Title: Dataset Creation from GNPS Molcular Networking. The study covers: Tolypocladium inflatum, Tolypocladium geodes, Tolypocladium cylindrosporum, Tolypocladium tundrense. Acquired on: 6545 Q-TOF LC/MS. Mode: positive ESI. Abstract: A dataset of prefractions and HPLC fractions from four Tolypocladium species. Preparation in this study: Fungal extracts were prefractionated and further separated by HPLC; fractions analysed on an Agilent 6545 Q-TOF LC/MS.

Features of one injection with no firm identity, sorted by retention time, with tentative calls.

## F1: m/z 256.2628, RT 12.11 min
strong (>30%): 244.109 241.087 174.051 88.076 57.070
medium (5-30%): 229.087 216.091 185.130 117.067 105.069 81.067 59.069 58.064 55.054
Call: Tentative composition C16H34NO+. Some main peaks are unassigned, so the spectrum may be mixed.

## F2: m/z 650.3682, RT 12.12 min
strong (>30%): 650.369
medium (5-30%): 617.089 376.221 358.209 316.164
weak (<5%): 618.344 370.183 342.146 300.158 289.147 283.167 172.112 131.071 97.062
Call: Neutral losses: CH4O to 618.344. Small ions: 172.112 C12H14N+.

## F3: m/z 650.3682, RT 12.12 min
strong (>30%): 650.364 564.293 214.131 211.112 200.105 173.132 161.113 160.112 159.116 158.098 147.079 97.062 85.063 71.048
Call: Small ions: 173.132 C13H17+, 160.112 C11H14N+, 159.116 C12H15+.

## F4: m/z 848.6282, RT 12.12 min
strong (>30%): 848.628 [precursor] 89.059 [C4H9O2+]
medium (5-30%): 831.601 [C42H87O15+] 397.241 [C18H37O9+] 265.165 [C12H25O6+] 177.110 133.085 [C6H13O3+] 117.091 [C6H13O2+] 57.070 [C4H9+]
weak (<5%): 833.607 653.436 330.313 [C23H40N+] 285.276 161.114
Call: Tentative composition C42H90NO15+. Estimated probability 0.57.
Candidates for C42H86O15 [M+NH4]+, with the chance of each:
- CCCCCCCCCCCCCCOCCOCCOCCOCCOCCOCCOCCOCCOCCOCCOCCOCCOCCOCCO 36%
- other 64%

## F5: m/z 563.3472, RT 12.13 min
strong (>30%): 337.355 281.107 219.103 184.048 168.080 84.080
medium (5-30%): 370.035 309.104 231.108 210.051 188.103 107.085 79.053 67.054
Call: Tentative formulas, best first: C34H47N2O5+ (score 0.15, explains 75%). Small ions: 107.085 C8H11+, 84.080 C5H10N+, 67.054 C5H7+.

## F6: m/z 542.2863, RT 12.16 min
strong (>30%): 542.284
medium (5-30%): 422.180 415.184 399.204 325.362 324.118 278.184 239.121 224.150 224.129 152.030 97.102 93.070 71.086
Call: Small ions: 97.102 C7H13+, 93.070 C7H9+, 71.086 C5H11+.

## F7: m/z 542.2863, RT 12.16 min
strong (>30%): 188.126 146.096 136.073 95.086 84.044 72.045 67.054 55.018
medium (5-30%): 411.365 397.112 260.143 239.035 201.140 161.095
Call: Small ions: 146.096 C10H12N+, 95.086 C7H11+, 84.044 C4H6NO+, 72.045 C3H6NO+, 67.054 C5H7+, 55.018 C3H3O+.

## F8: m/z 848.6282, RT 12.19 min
strong (>30%): 89.060 [C4H9O2+] 85.100 [C6H13+] 57.070 [C4H9+]
medium (5-30%): 528.341 216.099 190.163 131.070 [C6H11O3+] 117.092 [C6H13O2+] 111.116 97.102 [C7H13+] 87.044 [C4H7O2+] 74.067 71.086 [C5H11+] 69.071
Call: [M+NH4]+ of C42H86O15; probably CCCCCCCCCCCCCCOCCOCCOCCOCCOCCOCCOCCOCCOCCOCCOCCOCCOCCOCCO or a near isomer. Estimated probability 0.71.
Candidates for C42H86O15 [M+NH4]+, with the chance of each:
- CCCCCCCCCCCCCCOCCOCCOCCOCCOCCOCCOCCOCCOCCOCCOCCOCCOCCOCCO 71%
- other 29%

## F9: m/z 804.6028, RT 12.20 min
strong (>30%): 804.602 [precursor]
medium (5-30%): 788.580 787.577 [C40H83O14+] 177.111 [C8H17O4+] 133.085 [C6H13O3+] 89.059 [C4H9O2+] 71.085 [C5H11+] 57.071 [C4H9+]
weak (<5%): 789.571 591.354 285.278 [C18H37O2+] 175.096 [C8H15O4+] 131.069 [C6H11O3+] 87.043
Call: Tentatively CCCCCCCCCCCCCCOCCOCCOCCOCCOCCOCCOCCOCCOCCOCCOCCOCCOCCO or a related isomer (C40H82O14, [M+NH4]+). Estimated probability 0.51.
Candidates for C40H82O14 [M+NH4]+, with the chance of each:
- CCCCCCCCCCCCCCOCCOCCOCCOCCOCCOCCOCCOCCOCCOCCOCCOCCOCCO 51%
- other 49%

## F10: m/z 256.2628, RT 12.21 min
strong (>30%): 256.263 [precursor] 57.070 [C4H9+]
medium (5-30%): 243.102 184.885 158.154 [C9H20NO+] 121.097 117.112 116.105 102.090 85.101 [C6H13+] 83.085 [C6H11+] 74.060 [C3H8NO+] 72.089 55.054 [C4H7+]
Call: Likely formula C16H33NO ([M+H]+, ion C16H34NO+). Estimated probability 0.88.
Candidates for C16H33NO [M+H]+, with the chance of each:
- Palmitamide, CCCCCCCCCCCCCCCC(N)=O 24%
- amylamine-C11:0, CCCCCCCCCCC(=O)NCCCCC 5%
- other 71%

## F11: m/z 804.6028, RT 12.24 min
strong (>30%): 804.603 [precursor]
medium (5-30%): 788.577 787.577 [C40H83O14+] 285.278 [C18H37O2+] 177.111 133.085 [C6H13O3+] 124.080 89.059 [C4H9O2+] 87.044 [C4H7O2+]
weak (<5%): 591.360 [C26H55O14+] 353.222 329.302 248.137 73.063
Call: Tentative composition C40H86NO14+. Estimated probability 0.57.
Candidates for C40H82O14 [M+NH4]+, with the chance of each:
- CCCCCCCCCCCCCCOCCOCCOCCOCCOCCOCCOCCOCCOCCOCCOCCOCCOCCO 29%
- other 71%

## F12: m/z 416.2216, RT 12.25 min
strong (>30%): 416.220 [precursor] 182.096 [C13H12N+] 170.096 [C12H12N+] 83.049 [C5H7O+]
medium (5-30%): 398.208 [C27H28NO2+] 370.215 [C26H28NO+] 346.176 344.164 [C23H22NO2+] 247.132 [C15H19O3+] 221.115 212.106 [C14H14NO+] 201.126 [C14H17O+] 196.111 [C14H14N+] 175.075 [C11H11O2+]
Call: Tentative composition C27H30NO3+. Estimated probability 0.69.

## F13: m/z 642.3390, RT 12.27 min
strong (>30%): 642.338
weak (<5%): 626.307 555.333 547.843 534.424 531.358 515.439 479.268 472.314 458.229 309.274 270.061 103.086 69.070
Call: Small ions: 103.086 C4H11N2O+, 69.070 C5H9+.

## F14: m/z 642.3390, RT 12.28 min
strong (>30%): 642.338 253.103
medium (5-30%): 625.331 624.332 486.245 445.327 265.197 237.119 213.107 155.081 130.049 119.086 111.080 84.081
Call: Small ions: 130.049 C5H8NO3+, 119.086 C9H11+, 84.081 C5H10N+.

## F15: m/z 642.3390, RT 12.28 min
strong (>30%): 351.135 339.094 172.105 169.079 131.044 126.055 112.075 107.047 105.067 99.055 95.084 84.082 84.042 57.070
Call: Small ions: 99.055 C4H7N2O+, 57.070 C4H9+.
